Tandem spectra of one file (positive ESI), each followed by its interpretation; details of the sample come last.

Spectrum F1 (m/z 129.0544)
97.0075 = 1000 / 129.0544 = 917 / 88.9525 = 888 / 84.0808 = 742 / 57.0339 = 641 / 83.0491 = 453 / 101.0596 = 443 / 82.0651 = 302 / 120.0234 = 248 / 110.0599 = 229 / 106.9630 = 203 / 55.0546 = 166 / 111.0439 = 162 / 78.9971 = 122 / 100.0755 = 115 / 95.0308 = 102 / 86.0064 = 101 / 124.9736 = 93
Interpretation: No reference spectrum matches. No confident formula. Neutral losses: H2O to 111.0439, CO to 101.0596, CH2O2 to 83.0491, C2H2O3 to 55.0546. By mass alone: 83.0491 C5H7O+, 57.0339 C3H5O+, 55.0546 C4H7+. RT = 4.0 min

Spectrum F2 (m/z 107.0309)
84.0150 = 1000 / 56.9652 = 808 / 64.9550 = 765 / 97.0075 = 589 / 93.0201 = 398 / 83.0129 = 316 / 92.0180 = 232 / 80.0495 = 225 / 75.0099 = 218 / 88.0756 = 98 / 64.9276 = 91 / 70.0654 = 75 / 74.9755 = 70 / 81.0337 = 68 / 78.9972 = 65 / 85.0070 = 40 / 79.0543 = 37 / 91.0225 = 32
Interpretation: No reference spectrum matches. No confident formula. RT = 4.0 min

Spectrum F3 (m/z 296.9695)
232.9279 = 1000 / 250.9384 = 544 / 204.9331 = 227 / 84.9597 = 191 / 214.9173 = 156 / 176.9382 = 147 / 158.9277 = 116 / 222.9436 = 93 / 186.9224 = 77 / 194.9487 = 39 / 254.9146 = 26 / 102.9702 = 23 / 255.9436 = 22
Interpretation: Reads as inorganic or metal-containing ion. Estimated probability 0.80. RT = 4.0 min

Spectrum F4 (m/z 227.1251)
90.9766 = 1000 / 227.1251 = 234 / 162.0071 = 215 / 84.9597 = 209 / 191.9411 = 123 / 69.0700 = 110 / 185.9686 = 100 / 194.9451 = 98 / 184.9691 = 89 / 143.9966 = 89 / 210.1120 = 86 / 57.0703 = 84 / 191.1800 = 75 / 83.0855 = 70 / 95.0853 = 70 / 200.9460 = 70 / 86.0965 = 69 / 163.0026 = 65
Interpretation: Tentative composition C10H20NaO4+. Another ion of the same compound would help confirm this. Some main peaks are unassigned, so the spectrum may be mixed. RT = 4.0 min

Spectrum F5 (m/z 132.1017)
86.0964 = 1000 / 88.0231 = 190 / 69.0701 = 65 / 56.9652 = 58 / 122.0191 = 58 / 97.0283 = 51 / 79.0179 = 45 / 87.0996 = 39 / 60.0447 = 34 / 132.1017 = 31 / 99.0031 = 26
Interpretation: Assigned ions: 86.0964 C5H12N+, 69.0701 C5H9+. Tentatively Leucine, CC(C)CC(N)C(=O)O or a related isomer (C6H13NO2, [M+H]+). Likely class: Carboxylic acids and derivatives. Estimated probability 0.50. RT = 4.0 min.
Structure candidates for C6H13NO2 [M+H]+, most likely first: Leucine, CC(C)CC(N)C(=O)O: 0.50; Isoleucine, CCC(C)C(N)C(=O)O: 0.08; Norleucine, CCCCC(N)C(=O)O: 0.03; something else: 0.39

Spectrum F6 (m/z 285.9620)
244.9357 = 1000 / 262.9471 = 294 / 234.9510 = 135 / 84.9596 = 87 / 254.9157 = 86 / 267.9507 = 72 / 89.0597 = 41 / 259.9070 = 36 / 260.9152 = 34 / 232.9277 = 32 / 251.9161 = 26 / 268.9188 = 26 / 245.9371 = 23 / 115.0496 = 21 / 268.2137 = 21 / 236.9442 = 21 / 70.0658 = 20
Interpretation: Reads as inorganic or metal-containing ion. Estimated probability 0.80. RT = 4.0 min

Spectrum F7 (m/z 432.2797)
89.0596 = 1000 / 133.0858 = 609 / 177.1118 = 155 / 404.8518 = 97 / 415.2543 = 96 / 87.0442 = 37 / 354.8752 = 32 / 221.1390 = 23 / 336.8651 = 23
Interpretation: Fragments: 133.0858 C6H13O3+, 89.0596 C4H9O2+. [M+NH4]+ of C18H38O10, probably Nonaethylene glycol, OCCOCCOCCOCCOCCOCCOCCOCCOCCO. Likely class: Organooxygen compounds. Estimated probability 0.87. RT = 4.1 min.
Structure candidates for C18H38O10 [M+NH4]+, most likely first: Nonaethylene glycol, OCCOCCOCCOCCOCCOCCOCCOCCOCCO: 0.87; something else: 0.13

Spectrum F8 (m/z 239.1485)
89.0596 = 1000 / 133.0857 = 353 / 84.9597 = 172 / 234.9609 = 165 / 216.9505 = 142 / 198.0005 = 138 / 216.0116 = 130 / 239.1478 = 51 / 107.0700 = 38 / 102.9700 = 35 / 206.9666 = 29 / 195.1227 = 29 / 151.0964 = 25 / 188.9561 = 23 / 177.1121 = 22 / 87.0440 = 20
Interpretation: Peaks explained: 133.0857 C6H13O3+, 89.0596 C4H9O2+. [M+H]+ of C10H22O6, probably pentaethylene glycol, OCCOCCOCCOCCOCCO. Estimated probability 0.87. RT = 4.1 min.
Structure candidates for C10H22O6 [M+H]+, most likely first: pentaethylene glycol, OCCOCCOCCOCCOCCO: 0.87; something else: 0.13

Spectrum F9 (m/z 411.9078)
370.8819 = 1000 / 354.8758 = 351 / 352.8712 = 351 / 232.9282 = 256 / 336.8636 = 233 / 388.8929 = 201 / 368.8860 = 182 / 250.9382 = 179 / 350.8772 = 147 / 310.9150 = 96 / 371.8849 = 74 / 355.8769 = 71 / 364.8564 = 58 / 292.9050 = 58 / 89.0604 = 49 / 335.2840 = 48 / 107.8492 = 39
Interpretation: Reads as inorganic or metal-containing ion. Estimated probability 0.80. RT = 4.1 min

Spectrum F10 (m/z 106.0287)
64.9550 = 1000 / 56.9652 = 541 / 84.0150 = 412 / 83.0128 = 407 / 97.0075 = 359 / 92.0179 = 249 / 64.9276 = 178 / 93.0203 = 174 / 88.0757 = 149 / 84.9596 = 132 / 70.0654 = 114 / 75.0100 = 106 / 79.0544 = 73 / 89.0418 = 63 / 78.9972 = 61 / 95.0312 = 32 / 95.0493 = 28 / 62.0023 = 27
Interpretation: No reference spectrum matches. No confident formula. RT = 4.1 min

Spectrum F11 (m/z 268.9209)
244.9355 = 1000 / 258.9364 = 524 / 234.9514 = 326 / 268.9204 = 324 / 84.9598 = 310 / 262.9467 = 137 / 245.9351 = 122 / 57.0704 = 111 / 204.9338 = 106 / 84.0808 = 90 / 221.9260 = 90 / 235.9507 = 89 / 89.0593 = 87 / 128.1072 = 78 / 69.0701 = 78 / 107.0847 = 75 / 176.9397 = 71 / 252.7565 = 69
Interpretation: Reads as inorganic or metal-containing ion. Estimated probability 0.80. RT = 4.1 min

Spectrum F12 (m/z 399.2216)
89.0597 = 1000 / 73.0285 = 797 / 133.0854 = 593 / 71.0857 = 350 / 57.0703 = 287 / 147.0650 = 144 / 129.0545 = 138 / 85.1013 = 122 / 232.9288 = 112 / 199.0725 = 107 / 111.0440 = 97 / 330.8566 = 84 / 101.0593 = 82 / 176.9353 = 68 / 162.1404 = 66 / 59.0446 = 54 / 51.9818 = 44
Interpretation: Assigned ions: 133.0854 C6H13O3+, 89.0597 C4H9O2+, 73.0285 C3H5O2+, 71.0857 C5H11+. Tentative composition C17H35O10+. Estimated probability 0.63. RT = 4.1 min.
Structure candidates for C17H34O10 [M+H]+, most likely first: O=C(O)CCOCCOCCOCCOCCOCCOCCOCCO: 0.36; something else: 0.64

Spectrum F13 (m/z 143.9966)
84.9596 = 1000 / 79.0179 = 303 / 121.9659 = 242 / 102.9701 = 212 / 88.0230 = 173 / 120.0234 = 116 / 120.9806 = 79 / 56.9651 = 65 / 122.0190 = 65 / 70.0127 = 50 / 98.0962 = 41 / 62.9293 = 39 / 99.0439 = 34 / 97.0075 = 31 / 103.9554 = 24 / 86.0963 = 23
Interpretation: Reads as inorganic or metal-containing ion. Estimated probability 0.80. RT = 4.1 min

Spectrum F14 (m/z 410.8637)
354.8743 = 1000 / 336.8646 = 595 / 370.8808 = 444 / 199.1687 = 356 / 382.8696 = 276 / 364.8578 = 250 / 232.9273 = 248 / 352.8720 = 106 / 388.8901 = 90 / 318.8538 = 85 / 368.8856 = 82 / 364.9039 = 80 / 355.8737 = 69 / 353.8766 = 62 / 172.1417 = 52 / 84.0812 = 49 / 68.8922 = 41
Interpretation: Reads as inorganic or metal-containing ion. Estimated probability 0.80. RT = 4.1 min

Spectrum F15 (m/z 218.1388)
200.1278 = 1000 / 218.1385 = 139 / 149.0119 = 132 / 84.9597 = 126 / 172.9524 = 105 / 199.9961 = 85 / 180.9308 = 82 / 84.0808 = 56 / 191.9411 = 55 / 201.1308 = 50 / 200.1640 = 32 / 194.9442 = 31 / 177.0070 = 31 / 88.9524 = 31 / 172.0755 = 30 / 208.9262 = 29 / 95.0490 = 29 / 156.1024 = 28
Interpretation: Fragment formulas: 200.1278 C10H18NO3+, 84.0808 C5H10N+. Tentative composition C10H20NO4+. Estimated probability 0.86. RT = 4.1 min

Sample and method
Mass spectrometer: Q Exactive
Study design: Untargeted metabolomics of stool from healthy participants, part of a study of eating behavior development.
Run type: blank
Method: C18 RP-UHPLC, Q Exactive, positive mode
Dataset: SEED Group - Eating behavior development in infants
